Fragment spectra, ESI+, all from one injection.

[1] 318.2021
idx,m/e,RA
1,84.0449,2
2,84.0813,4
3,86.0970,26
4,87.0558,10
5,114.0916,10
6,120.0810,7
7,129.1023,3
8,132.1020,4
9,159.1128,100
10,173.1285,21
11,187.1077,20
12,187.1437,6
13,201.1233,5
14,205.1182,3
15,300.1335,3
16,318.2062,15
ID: Tentatively Ser-Val-Leu, CC(C)CC(NC(=O)C(NC(=O)C(N)CO)C(C)C)C(=O)O or a related isomer (C14H27N3O5, [M+H]+). Likely class: Carboxylic acids and derivatives. Estimated probability 0.51. Observed at 192 s.
Peaks: 84.0813 = C5H10N+; 86.0970 = C5H12N+; 87.0558 = C3H7N2O+; 114.0916 = C6H12NO+; 120.0810 = C8H10N+ (loss of C6H18N2O5); 132.1020 = C6H14NO2+ (loss of C8H14N2O3); 159.1128 = C7H15N2O2+ (loss of C7H13NO3); 173.1285 = C8H17N2O2+ (loss of C6H11NO3); 187.1077 = C8H15N2O3+ (loss of C6H13NO2); 187.1437 = C9H19N2O2+ (loss of C5H9NO3); 201.1233 = C9H17N2O3+ (loss of C5H11NO2); 318.2062 = precursor
Chance of each structure for C14H27N3O5 [M+H]+: Ser-Val-Ile, CCC(C)C(NC(=O)C(NC(=O)C(N)CO)C(C)C)C(=O)O: 0.20; Ser-Val-Leu, CC(C)CC(NC(=O)C(NC(=O)C(N)CO)C(C)C)C(=O)O: 0.15; Ser-Leu-Val, CC(C)CC(NC(=O)C(N)CO)C(=O)NC(C(=O)O)C(C)C: 0.07; none of these: 0.58

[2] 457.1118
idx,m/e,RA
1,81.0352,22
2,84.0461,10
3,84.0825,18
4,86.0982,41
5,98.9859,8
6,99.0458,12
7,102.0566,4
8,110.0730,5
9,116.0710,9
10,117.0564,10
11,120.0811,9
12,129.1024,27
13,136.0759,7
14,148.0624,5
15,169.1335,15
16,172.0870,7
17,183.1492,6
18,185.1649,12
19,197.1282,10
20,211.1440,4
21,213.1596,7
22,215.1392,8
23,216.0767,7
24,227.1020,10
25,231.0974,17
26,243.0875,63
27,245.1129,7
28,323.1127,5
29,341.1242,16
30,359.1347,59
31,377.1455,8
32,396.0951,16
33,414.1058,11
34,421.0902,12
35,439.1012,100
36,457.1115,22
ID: Tentatively flavin mononucleotide, Cc1cc2nc3c(O)nc(=O)nc-3n(CC(O)C(O)C(O)COP(=O)(O)O)c2cc1C or a related isomer (C17H21N4O9P, [M+H]+). Likely class: Pteridines and derivatives. Estimated probability 0.69. Observed at 193 s.
Peaks: 116.0710 = C5H10NO2+; 117.0564 = C8H7N+•; 120.0811 = C8H10N+; 129.1024 = C6H13N2O+; 136.0759 = C8H10NO+; 169.1335 = C9H17N2O+; 172.0870 = C10H10N3+; 197.1282 = C10H17N2O2+; 211.1440 = C11H19N2O2+; 216.0767 = C11H10N3O2+; 227.1020 = C10H15N2O4+; 231.0974 = C9H15N2O5+; 243.0875 = C12H11N4O2+; 245.1129 = C10H17N2O5+; 359.1347 = C17H19N4O5+ (loss of H3PO4); 377.1455 = C17H21N4O6+ (loss of HPO3); 396.0951 = C16H19N3O7P+ (loss of CH3NO2); 414.1058 = C16H21N3O8P+ (loss of HNCO); 421.0902 = C17H18N4O7P+ (loss of 2 H2O); 439.1012 = C17H20N4O8P+ (loss of H2O); 457.1115 = precursor
Chance of each structure for C17H21N4O9P [M+H]+: flavin mononucleotide, Cc1cc2nc3c(O)nc(=O)nc-3n(CC(O)C(O)C(O)COP(=O)(O)O)c2cc1C: 0.37; Cc1cc2nc3c(=O)[nH]c(=O)nc-3n(CC(O)C(OP(=O)(O)O)C(O)CO)c2cc1C: 0.08; Cc1ccc2c(nc3c(=O)[nH]c(=O)nc-3n2CC(O)C(O)C(O)COP(=O)(O)O)c1C: 0.04; Cc1cc2nc3c(=O)[nH]c(=O)nc-3n(CC(O)C(O)C(CO)OP(=O)(O)O)c2cc1C: 0.04; none of these: 0.47

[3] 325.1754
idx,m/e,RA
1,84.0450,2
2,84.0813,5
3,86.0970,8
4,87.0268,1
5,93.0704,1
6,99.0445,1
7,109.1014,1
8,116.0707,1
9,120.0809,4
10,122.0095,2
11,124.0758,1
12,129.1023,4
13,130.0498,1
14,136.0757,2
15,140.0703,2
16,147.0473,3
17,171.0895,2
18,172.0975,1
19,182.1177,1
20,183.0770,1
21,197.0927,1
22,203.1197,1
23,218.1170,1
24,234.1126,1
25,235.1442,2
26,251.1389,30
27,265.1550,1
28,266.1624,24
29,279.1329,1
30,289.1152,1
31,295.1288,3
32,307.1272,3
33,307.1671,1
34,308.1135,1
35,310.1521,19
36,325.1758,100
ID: Tentative composition C16H25N2O5+. This spectrum alone may not be enough to confirm it. Estimated probability 0.65. Observed at 194 s.
Peaks: 84.0450 = C4H6NO+; 84.0813 = C5H10N+; 86.0970 = C5H12N+; 120.0809 = C8H10N+; 122.0095 = C2H4NO5+; 124.0758 = C7H10NO+; 129.1023 = C6H13N2O+ (loss of C10H12O4); 136.0757 = C8H10NO+ (loss of C8H15NO4); 140.0703 = C7H10NO2+ (loss of C9H15NO3); 197.0927 = C9H13N2O3+ (loss of C7H12O2); 234.1126 = C13H16NO3+ (loss of C3H9NO2); 235.1442 = C13H19N2O2+ (loss of C3H6O3); 251.1389 = C13H19N2O3+ (loss of C3H6O2); 266.1624 = C14H22N2O3+•; 295.1288 = C14H19N2O5+ (loss of C2H6); 310.1521 = C15H22N2O5+•; 325.1758 = precursor

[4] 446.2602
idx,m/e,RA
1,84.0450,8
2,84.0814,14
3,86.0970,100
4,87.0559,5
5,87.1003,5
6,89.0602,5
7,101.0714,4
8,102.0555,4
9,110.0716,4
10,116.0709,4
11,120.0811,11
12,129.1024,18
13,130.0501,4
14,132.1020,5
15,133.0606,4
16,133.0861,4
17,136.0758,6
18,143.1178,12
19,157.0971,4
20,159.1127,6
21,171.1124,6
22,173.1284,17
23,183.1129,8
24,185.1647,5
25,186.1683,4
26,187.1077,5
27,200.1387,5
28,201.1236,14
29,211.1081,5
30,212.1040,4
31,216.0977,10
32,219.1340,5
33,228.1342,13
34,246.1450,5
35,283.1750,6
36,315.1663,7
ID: Tentative composition C19H36N5O7+. This spectrum alone may not be enough to confirm it. Estimated probability 0.53. Observed at 195 s.
Peaks: 84.0450 = C4H6NO+; 84.0814 = C5H10N+; 86.0970 = C5H12N+; 87.0559 = C3H7N2O+; 89.0602 = C4H9O2+; 101.0714 = C4H9N2O+; 116.0709 = C5H10NO2+; 120.0811 = C8H10N+; 129.1024 = C6H13N2O+; 132.1020 = C6H14NO2+; 133.0606 = C4H9N2O3+; 136.0758 = C8H10NO+; 143.1178 = C7H15N2O+; 159.1127 = C7H15N2O2+; 171.1124 = C8H15N2O2+; 173.1284 = C8H17N2O2+; 183.1129 = C9H15N2O2+; 185.1647 = C10H21N2O+; 187.1077 = C8H15N2O3+; 200.1387 = C9H18N3O2+; 201.1236 = C9H17N2O3+; 211.1081 = C10H15N2O3+; 212.1040 = C9H14N3O3+; 216.0977 = C8H14N3O4+; 219.1340 = C9H19N2O4+; 228.1342 = C10H18N3O3+; 246.1450 = C10H20N3O4+; 283.1750 = C12H27O7+ (loss of C7H9N5); 315.1663 = C13H23N4O5+ (loss of C6H13NO2)

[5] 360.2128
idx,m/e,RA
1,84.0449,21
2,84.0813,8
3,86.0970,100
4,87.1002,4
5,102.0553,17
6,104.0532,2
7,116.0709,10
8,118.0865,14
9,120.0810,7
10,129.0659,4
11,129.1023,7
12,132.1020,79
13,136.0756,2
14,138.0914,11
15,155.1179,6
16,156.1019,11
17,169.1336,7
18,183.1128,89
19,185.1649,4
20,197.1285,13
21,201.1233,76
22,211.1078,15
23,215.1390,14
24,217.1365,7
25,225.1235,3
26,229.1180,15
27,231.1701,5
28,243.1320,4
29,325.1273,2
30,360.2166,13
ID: Tentatively Glu-Val-Ile, CCC(C)C(NC(=O)C(NC(=O)C(N)CCC(=O)O)C(C)C)C(=O)O or a related isomer (C16H29N3O6, [M+H]+). Estimated probability 0.52. Observed at 197 s.
Peaks: 84.0449 = C4H6NO+; 84.0813 = C5H10N+; 86.0970 = C5H12N+; 102.0553 = C4H8NO2+; 116.0709 = C5H10NO2+; 118.0865 = C5H12NO2+; 120.0810 = C8H10N+; 129.1023 = C6H13N2O+; 132.1020 = C6H14NO2+; 138.0914 = C8H12NO+; 155.1179 = C8H15N2O+; 156.1019 = C8H14NO2+; 169.1336 = C9H17N2O+ (loss of C7H13NO5); 183.1128 = C9H15N2O2+ (loss of C7H15NO4); 197.1285 = C10H17N2O2+ (loss of C6H13NO4); 201.1233 = C9H17N2O3+ (loss of C7H13NO3); 211.1078 = C10H15N2O3+ (loss of C6H15NO3); 215.1390 = C10H19N2O3+ (loss of C6H11NO3); 229.1180 = C10H17N2O4+ (loss of C6H13NO2); 231.1701 = C11H23N2O3+ (loss of C5H7NO3); 360.2166 = precursor
Chance of each structure for C16H29N3O6 [M+H]+: Glu-Val-Ile, CCC(C)C(NC(=O)C(NC(=O)C(N)CCC(=O)O)C(C)C)C(=O)O: 0.25; Glu-Val-Leu, CC(C)CC(NC(=O)C(NC(=O)C(N)CCC(=O)O)C(C)C)C(=O)O: 0.13; none of these: 0.62

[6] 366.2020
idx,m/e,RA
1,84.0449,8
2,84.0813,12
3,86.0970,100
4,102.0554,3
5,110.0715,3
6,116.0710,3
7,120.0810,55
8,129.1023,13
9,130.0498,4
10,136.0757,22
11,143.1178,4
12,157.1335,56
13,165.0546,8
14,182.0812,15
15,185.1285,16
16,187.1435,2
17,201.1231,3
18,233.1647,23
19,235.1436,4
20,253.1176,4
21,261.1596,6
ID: Tentatively Ala-Ile-Tyr, CCC(C)C(NC(=O)C(C)N)C(=O)NC(Cc1ccc(O)cc1)C(=O)O or a related isomer (C18H27N3O5, [M+H]+). Likely class: Polypeptides. Estimated probability 0.52. Observed at 198 s.
Peaks: 84.0449 = C4H6NO+; 84.0813 = C5H10N+; 86.0970 = C5H12N+; 120.0810 = C8H10N+; 129.1023 = C6H13N2O+; 136.0757 = C8H10NO+; 157.1335 = C8H17N2O+; 165.0546 = C9H9O3+; 182.0812 = C9H12NO3+ (loss of C9H16N2O2); 185.1285 = C9H17N2O2+ (loss of C9H11NO3); 233.1647 = C14H21N2O+ (loss of C4H7NO4); 253.1176 = C12H17N2O4+ (loss of C6H11NO); 261.1596 = C15H21N2O2+ (loss of C3H7NO3)
Chance of each structure for C18H27N3O5 [M+H]+: Ile-Ala-Tyr, CCC(C)C(N)C(=O)NC(C)C(=O)NC(Cc1ccc(O)cc1)C(=O)O: 0.17; Ala-Ile-Tyr, CCC(C)C(NC(=O)C(C)N)C(=O)NC(Cc1ccc(O)cc1)C(=O)O: 0.10; Leu-Ala-Tyr, CC(C)CC(N)C(=O)NC(C)C(=O)NC(Cc1ccc(O)cc1)C(=O)O: 0.06; none of these: 0.67

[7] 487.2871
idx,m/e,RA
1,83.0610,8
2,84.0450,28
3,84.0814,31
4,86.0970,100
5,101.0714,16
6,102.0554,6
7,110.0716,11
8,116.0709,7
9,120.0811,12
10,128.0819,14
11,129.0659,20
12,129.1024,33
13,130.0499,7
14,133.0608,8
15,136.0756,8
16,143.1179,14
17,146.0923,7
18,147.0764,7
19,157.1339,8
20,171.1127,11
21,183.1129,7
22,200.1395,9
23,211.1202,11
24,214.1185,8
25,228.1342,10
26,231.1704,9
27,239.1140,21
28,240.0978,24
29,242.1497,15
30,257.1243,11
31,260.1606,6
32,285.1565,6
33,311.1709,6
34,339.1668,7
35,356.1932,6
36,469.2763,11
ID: Tentative composition C21H39N6O7+. Estimated probability 0.65. Observed at 199 s.
Peaks: 83.0610 = C4H7N2+; 84.0450 = C4H6NO+; 84.0814 = C5H10N+; 86.0970 = C5H12N+; 101.0714 = C4H9N2O+; 102.0554 = C4H8NO2+; 110.0716 = C5H8N3+; 116.0709 = C5H10NO2+; 120.0811 = C8H10N+; 128.0819 = C5H10N3O+; 129.0659 = C5H9N2O2+; 129.1024 = C6H13N2O+; 130.0499 = C5H8NO3+; 133.0608 = C4H9N2O3+; 136.0756 = C8H10NO+; 143.1179 = C7H15N2O+; 146.0923 = C5H12N3O2+; 147.0764 = C5H11N2O3+; 157.1339 = C8H17N2O+; 171.1127 = C8H15N2O2+; 183.1129 = C9H15N2O2+; 200.1395 = C9H18N3O2+; 211.1202 = C11H17NO3+•; 214.1185 = C9H16N3O3+; 228.1342 = C10H18N3O3+; 231.1704 = C11H23N2O3+; 239.1140 = C10H15N4O3+; 240.0978 = C10H14N3O4+; 242.1497 = C11H20N3O3+; 257.1243 = C10H17N4O4+; 260.1606 = C11H22N3O4+; 285.1565 = C12H21N4O4+; 311.1709 = C14H23N4O4+ (loss of C7H16N2O3); 339.1668 = C15H23N4O5+ (loss of C6H16N2O2); 356.1932 = C15H26N5O5+ (loss of C6H13NO2); 469.2763 = C21H37N6O6+ (loss of H2O)

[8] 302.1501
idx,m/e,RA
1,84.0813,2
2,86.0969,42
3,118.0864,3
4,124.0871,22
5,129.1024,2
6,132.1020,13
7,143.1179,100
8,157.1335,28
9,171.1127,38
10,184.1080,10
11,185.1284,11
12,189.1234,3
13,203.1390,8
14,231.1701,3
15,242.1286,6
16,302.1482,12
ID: Small ions: 143.1179 C7H15N2O+, 132.1020 C6H14NO2+, 124.0871 C6H10N3+, 86.0969 C5H12N+. Possible markers: 86.0969 (leucine or isoleucine immonium). Candidate ion formulas, none certain: C16H20N3O3+ 0.40. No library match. Observed at 201 s.

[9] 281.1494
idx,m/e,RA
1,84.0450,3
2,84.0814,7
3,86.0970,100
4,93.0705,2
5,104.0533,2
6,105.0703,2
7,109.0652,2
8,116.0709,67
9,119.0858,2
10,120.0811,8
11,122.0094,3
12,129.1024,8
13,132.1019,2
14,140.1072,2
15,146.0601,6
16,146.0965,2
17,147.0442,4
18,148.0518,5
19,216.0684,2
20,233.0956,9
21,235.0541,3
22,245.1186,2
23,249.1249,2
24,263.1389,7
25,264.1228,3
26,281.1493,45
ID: Likely formula C14H20N2O4 ([M+H]+, ion C14H21N2O4+). Likely class: Carboxylic acids and derivatives. This scan alone may not settle the call. Estimated probability 0.92. Observed at 202 s.
Peaks: 84.0814 = C5H10N+ (loss of C9H11NO4); 86.0970 = C5H12N+ (loss of C9H9NO4); 116.0709 = C5H10NO2+ (loss of C9H11NO2); 120.0811 = C8H10N+ (loss of C6H11NO4); 129.1024 = C6H13N2O+ (loss of C8H8O3); 146.0601 = C9H8NO+ (loss of C5H13NO3); 263.1389 = C14H19N2O3+ (loss of H2O); 281.1493 = precursor
Chance of each structure for C14H20N2O4 [M+H]+: COC(=O)C(Cc1ccccc1)NC(=O)C(N)C(C)O (in silico): 0.19; none of these: 0.81

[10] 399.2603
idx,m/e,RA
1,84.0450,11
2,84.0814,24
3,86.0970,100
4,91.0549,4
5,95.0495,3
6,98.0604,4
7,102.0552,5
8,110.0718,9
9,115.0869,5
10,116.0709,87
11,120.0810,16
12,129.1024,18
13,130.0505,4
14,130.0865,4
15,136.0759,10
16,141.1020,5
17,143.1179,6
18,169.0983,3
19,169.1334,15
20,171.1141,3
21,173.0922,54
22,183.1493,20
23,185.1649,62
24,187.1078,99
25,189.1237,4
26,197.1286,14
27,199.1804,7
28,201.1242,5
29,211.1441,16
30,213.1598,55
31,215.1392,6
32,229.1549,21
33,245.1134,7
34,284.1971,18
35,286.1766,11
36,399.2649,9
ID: Tentatively CCC(C)C(N)C(=O)NC(C)C(=O)NC(C(=O)N1CCCC1C(=O)O)C(C)C or a related isomer (C19H34N4O5, [M+H]+). Likely class: Polypeptides. Estimated probability 0.51. Observed at 205 s.
Peaks: 84.0450 = C4H6NO+; 84.0814 = C5H10N+; 86.0970 = C5H12N+; 102.0552 = C4H8NO2+; 110.0718 = C5H8N3+; 115.0869 = C5H11N2O+; 116.0709 = C5H10NO2+; 120.0810 = C8H10N+; 129.1024 = C6H13N2O+; 130.0505 = C5H8NO3+; 130.0865 = C6H12NO2+; 136.0759 = C8H10NO+; 141.1020 = C7H13N2O+; 143.1179 = C7H15N2O+; 169.1334 = C9H17N2O+; 173.0922 = C7H13N2O3+; 183.1493 = C10H19N2O+; 185.1649 = C10H21N2O+; 187.1078 = C8H15N2O3+; 197.1286 = C10H17N2O2+; 199.1804 = C11H23N2O+; 201.1242 = C9H17N2O3+ (loss of C10H18N2O2); 211.1441 = C11H19N2O2+ (loss of C8H16N2O3); 213.1598 = C11H21N2O2+ (loss of C8H14N2O3); 215.1392 = C10H19N2O3+ (loss of C9H16N2O2); 229.1549 = C11H21N2O3+ (loss of C8H14N2O2); 245.1134 = C10H17N2O5+ (loss of C9H18N2); 284.1971 = C14H26N3O3+ (loss of C5H9NO2); 286.1766 = C13H24N3O4+ (loss of C6H11NO); 399.2649 = precursor

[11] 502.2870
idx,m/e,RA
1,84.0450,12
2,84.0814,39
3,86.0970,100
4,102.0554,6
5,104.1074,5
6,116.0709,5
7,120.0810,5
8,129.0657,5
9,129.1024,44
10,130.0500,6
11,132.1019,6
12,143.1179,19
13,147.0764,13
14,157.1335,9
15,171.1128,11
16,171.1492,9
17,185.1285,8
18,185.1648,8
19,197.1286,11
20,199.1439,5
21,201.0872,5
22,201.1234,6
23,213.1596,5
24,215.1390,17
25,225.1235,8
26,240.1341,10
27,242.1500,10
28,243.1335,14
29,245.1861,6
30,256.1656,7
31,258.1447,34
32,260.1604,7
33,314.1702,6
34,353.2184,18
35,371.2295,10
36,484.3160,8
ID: Likely formula C22H39N5O8 ([M+H]+, ion C22H40N5O8+). Estimated probability 0.84. Observed at 206 s.
Peaks: 84.0450 = C4H6NO+; 84.0814 = C5H10N+; 86.0970 = C5H12N+; 102.0554 = C4H8NO2+; 104.1074 = C5H14NO+; 116.0709 = C5H10NO2+; 120.0810 = C8H10N+; 129.0657 = C5H9N2O2+; 129.1024 = C6H13N2O+; 130.0500 = C5H8NO3+; 132.1019 = C6H14NO2+; 143.1179 = C7H15N2O+; 147.0764 = C5H11N2O3+; 157.1335 = C8H17N2O+; 171.1128 = C8H15N2O2+; 171.1492 = C9H19N2O+; 185.1285 = C9H17N2O2+; 185.1648 = C10H21N2O+; 197.1286 = C10H17N2O2+; 199.1439 = C10H19N2O2+; 201.0872 = C8H13N2O4+; 201.1234 = C9H17N2O3+; 213.1596 = C11H21N2O2+; 215.1390 = C10H19N2O3+; 225.1235 = C11H17N2O3+; 240.1341 = C11H18N3O3+; 242.1500 = C11H20N3O3+; 243.1335 = C11H19N2O4+; 245.1861 = C12H25N2O3+; 256.1656 = C12H22N3O3+; 258.1447 = C11H20N3O4+; 260.1604 = C11H22N3O4+; 371.2295 = C17H31N4O5+ (loss of C5H9NO3)

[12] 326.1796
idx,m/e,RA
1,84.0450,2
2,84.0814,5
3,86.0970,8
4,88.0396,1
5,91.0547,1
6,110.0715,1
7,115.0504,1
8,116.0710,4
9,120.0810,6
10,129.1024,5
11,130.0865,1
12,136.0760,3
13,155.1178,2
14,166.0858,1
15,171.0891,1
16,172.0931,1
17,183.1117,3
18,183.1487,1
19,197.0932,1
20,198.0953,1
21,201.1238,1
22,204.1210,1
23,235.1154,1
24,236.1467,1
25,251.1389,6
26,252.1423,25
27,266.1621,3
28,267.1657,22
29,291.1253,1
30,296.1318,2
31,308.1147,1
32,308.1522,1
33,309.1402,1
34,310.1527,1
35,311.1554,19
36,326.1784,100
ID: Small ions: 155.1178 C8H15N2O+, 136.0760 C8H10NO+, 129.1024 C6H13N2O+, 120.0810 C8H10N+, 116.0710 C5H10NO2+, 110.0715 C5H8N3+, 86.0970 C5H12N+, 84.0814 C5H10N+, 84.0450 C4H6NO+. Possible markers: 120.0810 (phenylalanine immonium), 86.0970 (leucine or isoleucine immonium), 84.0814 (lysine or pipecolate immonium). No confident formula. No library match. Observed at 207 s.

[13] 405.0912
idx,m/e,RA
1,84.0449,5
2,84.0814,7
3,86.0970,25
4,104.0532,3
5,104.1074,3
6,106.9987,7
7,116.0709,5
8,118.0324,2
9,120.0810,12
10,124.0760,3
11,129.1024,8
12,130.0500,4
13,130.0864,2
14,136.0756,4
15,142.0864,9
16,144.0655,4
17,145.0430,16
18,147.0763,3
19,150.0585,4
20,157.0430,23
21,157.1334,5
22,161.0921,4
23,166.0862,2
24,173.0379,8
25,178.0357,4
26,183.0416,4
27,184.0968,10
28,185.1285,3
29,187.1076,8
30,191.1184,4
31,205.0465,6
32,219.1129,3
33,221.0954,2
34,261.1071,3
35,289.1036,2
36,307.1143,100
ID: Likely formula C12H25N2O7PS2 ([M+H]+, ion C12H26N2O7PS2+). Likely class: Carboxylic acids and derivatives. Estimated probability 0.83. Observed at 212 s.
Peaks: 84.0449 = C4H6NO+; 84.0814 = C5H10N+; 86.0970 = C5H12N+; 106.9987 = C3H7S2+; 116.0709 = C5H10NO2+; 120.0810 = C8H10N+; 129.1024 = C6H13N2O+; 136.0756 = C8H10NO+; 142.0864 = C7H12NO2+; 145.0430 = C5H9N2OS+; 157.0430 = C6H9N2OS+; 157.1334 = C8H17N2O+; 161.0921 = C6H13N2O3+; 173.0379 = C6H9N2O2S+; 184.0968 = C9H14NO3+; 187.1076 = C8H15N2O3+; 307.1143 = C12H23N2O3S2+ (loss of H3PO4)
Chance of each structure for C12H25N2O7PS2 [M+H]+: CSSCCNC(=O)CCNC(=O)C(O)C(C)(C)COP(=O)(O)O: 0.47; none of these: 0.53

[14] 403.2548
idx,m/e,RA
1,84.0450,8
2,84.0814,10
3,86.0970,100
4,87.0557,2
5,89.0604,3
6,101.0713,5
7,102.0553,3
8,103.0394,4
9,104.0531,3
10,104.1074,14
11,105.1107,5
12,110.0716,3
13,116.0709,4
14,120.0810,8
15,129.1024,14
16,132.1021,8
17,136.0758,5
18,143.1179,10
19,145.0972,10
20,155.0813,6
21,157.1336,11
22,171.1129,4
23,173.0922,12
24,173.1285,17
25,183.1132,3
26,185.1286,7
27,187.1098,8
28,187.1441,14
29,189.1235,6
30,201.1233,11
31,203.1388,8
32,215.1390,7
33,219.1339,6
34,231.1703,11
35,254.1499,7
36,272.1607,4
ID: Tentative composition C18H35N4O6+. Estimated probability 0.60. Observed at 212 s.
Peaks: 84.0450 = C4H6NO+; 84.0814 = C5H10N+; 86.0970 = C5H12N+; 101.0713 = C4H9N2O+; 103.0394 = C4H7O3+; 104.1074 = C5H14NO+; 120.0810 = C8H10N+; 129.1024 = C6H13N2O+; 132.1021 = C6H14NO2+; 136.0758 = C8H10NO+; 143.1179 = C7H15N2O+; 155.0813 = C7H11N2O2+; 157.1336 = C8H17N2O+; 171.1129 = C8H15N2O2+; 173.0922 = C7H13N2O3+; 173.1285 = C8H17N2O2+; 185.1286 = C9H17N2O2+; 187.1441 = C9H19N2O2+; 189.1235 = C8H17N2O3+; 201.1233 = C9H17N2O3+; 203.1388 = C9H19N2O3+; 215.1390 = C10H19N2O3+ (loss of C8H16N2O3); 219.1339 = C9H19N2O4+ (loss of C9H16N2O2); 231.1703 = C11H23N2O3+ (loss of C7H12N2O3); 254.1499 = C12H20N3O3+ (loss of C6H15NO3)

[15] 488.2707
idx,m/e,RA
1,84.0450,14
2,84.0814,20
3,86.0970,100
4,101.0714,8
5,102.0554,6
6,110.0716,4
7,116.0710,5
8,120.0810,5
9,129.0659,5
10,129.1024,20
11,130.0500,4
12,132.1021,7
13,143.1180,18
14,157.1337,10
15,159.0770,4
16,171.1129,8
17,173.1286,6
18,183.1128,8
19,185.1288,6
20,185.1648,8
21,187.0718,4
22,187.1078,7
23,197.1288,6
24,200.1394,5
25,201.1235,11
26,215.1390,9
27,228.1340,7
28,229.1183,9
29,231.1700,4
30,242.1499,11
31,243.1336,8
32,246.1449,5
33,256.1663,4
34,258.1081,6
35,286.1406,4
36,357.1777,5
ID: Likely formula C21H37N5O8 ([M+H]+, ion C21H38N5O8+). Estimated probability 0.81. Observed at 213 s.
Peaks: 84.0450 = C4H6NO+; 84.0814 = C5H10N+; 86.0970 = C5H12N+; 101.0714 = C4H9N2O+; 102.0554 = C4H8NO2+; 110.0716 = C5H8N3+; 116.0710 = C5H10NO2+; 120.0810 = C8H10N+; 129.0659 = C5H9N2O2+; 129.1024 = C6H13N2O+; 130.0500 = C5H8NO3+; 132.1021 = C6H14NO2+; 143.1180 = C7H15N2O+; 157.1337 = C8H17N2O+; 171.1129 = C8H15N2O2+; 173.1286 = C8H17N2O2+; 183.1128 = C9H15N2O2+; 185.1288 = C9H17N2O2+; 185.1648 = C10H21N2O+; 187.0718 = C7H11N2O4+; 187.1078 = C8H15N2O3+; 197.1288 = C10H17N2O2+; 200.1394 = C9H18N3O2+; 201.1235 = C9H17N2O3+; 215.1390 = C10H19N2O3+; 228.1340 = C10H18N3O3+; 229.1183 = C10H17N2O4+; 231.1700 = C11H23N2O3+; 242.1499 = C11H20N3O3+; 243.1336 = C11H19N2O4+; 246.1449 = C10H20N3O4+; 256.1663 = C12H22N3O3+; 258.1081 = C10H16N3O5+; 357.1777 = C15H25N4O6+ (loss of C6H13NO2)

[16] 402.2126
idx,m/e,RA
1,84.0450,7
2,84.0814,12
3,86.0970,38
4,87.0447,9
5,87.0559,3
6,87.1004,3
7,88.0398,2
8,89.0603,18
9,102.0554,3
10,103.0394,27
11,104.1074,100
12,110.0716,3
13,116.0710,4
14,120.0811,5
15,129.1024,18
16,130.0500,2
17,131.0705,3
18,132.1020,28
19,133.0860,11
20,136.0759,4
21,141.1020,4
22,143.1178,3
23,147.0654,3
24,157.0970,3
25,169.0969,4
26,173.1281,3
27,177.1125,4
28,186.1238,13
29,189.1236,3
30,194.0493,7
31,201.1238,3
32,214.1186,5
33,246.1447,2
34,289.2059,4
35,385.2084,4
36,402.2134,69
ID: Candidate ion formulas, none certain: C19H32NO8+ 0.70. Under C19H32NO8+: main product ions: 103.0394 C4H7O3+, 89.0603 C4H9O2+, 87.0447 C4H7O2+. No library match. Observed at 213 s.

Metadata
Source given for the study: environmental samples
Acquired on: Q Exactive
Preparation in this study: Seawater organic matter extracted (PPL solid phase extraction); LC-MS/MS on Q Exactive, positive mode, DDA versus IODA acquisition.
Run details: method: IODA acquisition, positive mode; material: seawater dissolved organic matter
Project: IODA Seawater Metabolomics from California Redtide 2020
Repository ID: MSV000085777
